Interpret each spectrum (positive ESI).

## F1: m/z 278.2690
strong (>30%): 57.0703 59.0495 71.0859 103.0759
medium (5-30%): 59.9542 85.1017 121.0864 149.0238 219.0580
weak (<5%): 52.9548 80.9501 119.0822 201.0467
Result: Tentatively 1-[2-(2-methoxyethoxy)ethoxy]decane, CCCCCCCCCCOCCOCCOC or a related isomer (C15H32O3, [M+NH4]+). Likely class: Organooxygen compounds. Retention 232 s. Collision energy 35.
Chance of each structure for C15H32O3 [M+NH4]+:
  1-[2-(2-methoxyethoxy)ethoxy]decane, CCCCCCCCCCOCCOCCOC 0.52
  2-(1-decoxypropan-2-yloxy)ethanol, CCCCCCCCCCOCC(C)OCCO 0.04
  not listed 0.44
Assigned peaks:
  m/z 57.0703 C4H9+
  m/z 59.0495 C3H7O+
  m/z 71.0859 C5H11+
  m/z 85.1017 C6H13+
  m/z 103.0759 C5H11O2+
  m/z 121.0864 C5H13O3+

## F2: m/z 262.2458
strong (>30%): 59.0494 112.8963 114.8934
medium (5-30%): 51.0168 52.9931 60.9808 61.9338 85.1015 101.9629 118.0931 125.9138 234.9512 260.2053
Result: Ion formula C15H33O3+; adduct and structure open. The selected precursor is its M+1 isotope peak. Retention 236 s. Collision energy 35.

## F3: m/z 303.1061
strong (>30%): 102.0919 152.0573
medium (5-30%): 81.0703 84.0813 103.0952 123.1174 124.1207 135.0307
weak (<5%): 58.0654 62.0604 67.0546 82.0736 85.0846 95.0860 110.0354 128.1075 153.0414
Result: Likely guanine, Nc1nc(O)c2[nH]cnc2n1 (C5H5N5O, [2M+H]+). Another ion of the same compound would help confirm this. The spectrum may be mixed. Retention 234 s. Collision energy 35.
Assigned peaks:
  m/z 135.0307 C5H3N4O+ (piece *c1nc(O)c2[nH]cnc2n1)
  m/z 152.0573 C5H6N5O+

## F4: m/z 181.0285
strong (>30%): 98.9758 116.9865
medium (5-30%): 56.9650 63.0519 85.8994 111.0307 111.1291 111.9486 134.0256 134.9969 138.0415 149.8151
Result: Reads as inorganic or metal-containing ion. Retention 232 s. Collision energy 35.

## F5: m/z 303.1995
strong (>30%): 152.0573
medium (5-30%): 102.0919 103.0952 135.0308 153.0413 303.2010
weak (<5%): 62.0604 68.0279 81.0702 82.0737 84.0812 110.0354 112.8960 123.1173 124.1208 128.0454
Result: Ion formula C15H28NO5+; adduct and structure open. The selected precursor is its M+1 isotope peak. Retention 235 s. Collision energy 35.

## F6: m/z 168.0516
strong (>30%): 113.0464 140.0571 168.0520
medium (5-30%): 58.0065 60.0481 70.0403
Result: Ion C5H6N5O2+, likely [M+H]+ of C5H5N5O2; structure open. Retention 236 s. Collision energy 35.

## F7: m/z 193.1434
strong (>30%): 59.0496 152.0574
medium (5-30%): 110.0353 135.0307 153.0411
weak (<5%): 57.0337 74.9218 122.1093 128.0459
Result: Ion C9H21O4+, likely [M+H]+ of C9H20O4; structure open. Much of the strong signal is not assigned to this ion. Retention 235 s. Collision energy 35.

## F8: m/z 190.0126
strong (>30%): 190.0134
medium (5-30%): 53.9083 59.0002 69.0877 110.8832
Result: Ion formula C5H5KN5O+; adduct and structure open. Another ion of the same compound would help confirm this. Retention 237 s. Collision energy 35.

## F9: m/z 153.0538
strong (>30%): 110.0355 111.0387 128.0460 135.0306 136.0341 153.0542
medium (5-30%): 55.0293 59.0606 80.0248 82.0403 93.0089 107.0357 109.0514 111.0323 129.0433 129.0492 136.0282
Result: No confident formula. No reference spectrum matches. The spectrum may be mixed. Retention 234 s. Collision energy 35.

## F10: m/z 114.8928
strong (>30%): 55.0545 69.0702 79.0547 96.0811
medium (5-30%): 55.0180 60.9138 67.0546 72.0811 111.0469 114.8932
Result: No confident formula. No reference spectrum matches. The spectrum may be mixed. Retention 234 s. Collision energy 35.

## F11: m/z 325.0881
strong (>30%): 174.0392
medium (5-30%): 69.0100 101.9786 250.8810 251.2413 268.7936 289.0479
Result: Likely guanine, Nc1nc(O)c2[nH]cnc2n1 (C5H5N5O, [2M+Na]+). Likely class: Imidazopyrimidines. Another ion of the same compound would help confirm this. Retention 232 s. Collision energy 35.
Assigned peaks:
  m/z 174.0392 C5H5N5NaO+

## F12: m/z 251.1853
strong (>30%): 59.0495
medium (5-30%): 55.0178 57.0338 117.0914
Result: Tentatively Tetrapropylene glycol, CC(O)COC(C)COC(C)COC(C)CO or a related isomer (C12H26O5, [M+H]+). Likely class: Organooxygen compounds. Retention 235 s. Collision energy 35.
Chance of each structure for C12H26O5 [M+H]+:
  Tetrapropylene glycol, CC(O)COC(C)COC(C)COC(C)CO 0.38
  CC(O)COCC(C)OC(C)COCC(C)O 0.07
  1-[2-[2-(2-hydroxypropoxy)propoxy]propoxy]propan-2-ol, CC(O)COCC(C)OCC(C)OCC(C)O 0.06
  3-[3-[3-(3-hydroxypropoxy)propoxy]propoxy]propan-1-ol, OCCCOCCCOCCCOCCCO 0.04
  not listed 0.45
Assigned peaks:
  m/z 55.0178 C3H3O+
  m/z 57.0338 C3H5O+
  m/z 59.0495 C3H7O+
  m/z 117.0914 C6H13O2+

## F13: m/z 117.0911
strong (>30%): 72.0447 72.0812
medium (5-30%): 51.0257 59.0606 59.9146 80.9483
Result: Ion formula probably C6H13O2+. Possibly formed in the source. Much of the strong signal is not assigned to this ion. Retention 235 s. Collision energy 35.

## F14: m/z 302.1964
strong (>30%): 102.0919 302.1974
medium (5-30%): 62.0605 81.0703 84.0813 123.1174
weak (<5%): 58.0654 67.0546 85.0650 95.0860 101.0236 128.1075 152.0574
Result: [M+H]+ of C15H27NO5; best candidate, uncertain: CC1(C)CC(OC(=O)CCC(=O)O)CC(C)(C)N1CCO. Retention 235 s. Collision energy 35.
Chance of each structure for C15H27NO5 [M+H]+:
  CC1(C)CC(OC(=O)CCC(=O)O)CC(C)(C)N1CCO 0.64
  CC1(C)CC(O)CC(C)(C)N1CCOC(=O)CCC(=O)O 0.05
  CCON1C(C)(C)CC(OC(=O)CCC(=O)O)CC1(C)C 0.04
  CC(O)N1C(C)(C)CC(OC(=O)CCC(=O)O)CC1(C)C 0.03
  not listed 0.24
Assigned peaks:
  m/z 62.0605 C2H8NO+
  m/z 81.0703 C6H9+
  m/z 84.0813 C5H10N+
  m/z 102.0919 C5H12NO+
  m/z 123.1174 C9H15+
  m/z 302.1974 C15H28NO5+ (precursor)

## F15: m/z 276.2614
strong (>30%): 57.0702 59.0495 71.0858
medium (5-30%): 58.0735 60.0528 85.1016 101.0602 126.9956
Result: Ion C16H35O3+, likely [M+H]+ of C16H34O3; structure open. The selected precursor is its M+1 isotope peak. Retention 234 s. Collision energy 35.

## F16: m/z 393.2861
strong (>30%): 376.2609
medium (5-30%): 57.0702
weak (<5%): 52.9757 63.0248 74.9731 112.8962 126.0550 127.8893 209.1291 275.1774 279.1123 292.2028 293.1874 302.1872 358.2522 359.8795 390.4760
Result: Tentatively CC(C)(C)C(=O)Nc1cc(NC(=O)C(C)(C)C)cc(NC(=O)C(C)(C)C)c1 or a related isomer (C21H33N3O3, [M+NH4]+). Likely class: Benzene and substituted derivatives. Retention 232 s. Collision energy 35.
Chance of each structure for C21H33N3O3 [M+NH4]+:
  CC(C)(C)C(=O)Nc1cc(NC(=O)C(C)(C)C)cc(NC(=O)C(C)(C)C)c1 0.36
  not listed 0.64
Assigned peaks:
  m/z 57.0702 C4H9+
  m/z 376.2609 C21H34N3O3+ (loss of NH3)

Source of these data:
Sample origin: Vibrio cholerae
MS platform: Thermo Fusion Orbitrap
Strain: N16961 background
Material: bacterial cells
Method: hilic pos
Sample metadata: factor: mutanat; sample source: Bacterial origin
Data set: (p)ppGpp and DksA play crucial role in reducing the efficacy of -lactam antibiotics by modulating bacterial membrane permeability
